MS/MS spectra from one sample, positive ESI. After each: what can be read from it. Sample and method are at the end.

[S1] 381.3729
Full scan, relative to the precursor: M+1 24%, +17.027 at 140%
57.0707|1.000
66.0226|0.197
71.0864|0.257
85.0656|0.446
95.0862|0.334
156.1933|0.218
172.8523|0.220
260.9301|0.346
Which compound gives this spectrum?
Best ion formula, uncertain: C25H49O2+. tR 1700 s. Energy setting: 30.
Annotated peaks: 57.0707 C4H9+; 71.0864 C5H11+; 85.0656 C5H9O+; 95.0862 C7H11+

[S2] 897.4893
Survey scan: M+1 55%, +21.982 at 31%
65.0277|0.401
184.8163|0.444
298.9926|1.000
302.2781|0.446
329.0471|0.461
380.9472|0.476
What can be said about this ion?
Composition C45H79KO13P+; not identified further. This ion alone may not settle the call. tR 1773 s. Energy setting: 30.

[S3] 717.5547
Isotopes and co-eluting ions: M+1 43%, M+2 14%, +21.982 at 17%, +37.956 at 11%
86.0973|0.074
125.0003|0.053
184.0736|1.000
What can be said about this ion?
Best ion formula, uncertain: C39H78N2O7P+. tR 1809 s. Energy setting: 30.
Annotated peaks: 86.0973 C5H12N+; 125.0003 C2H6O4P+; 184.0736 C5H15NO4P+

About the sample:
Species named by the depositors: Reticulitermes speratus
Instrument: Q Exactive
This injection: tissue: Worker midgut content; isolate: WMC_MT548; organism: Reticulitermes speratus
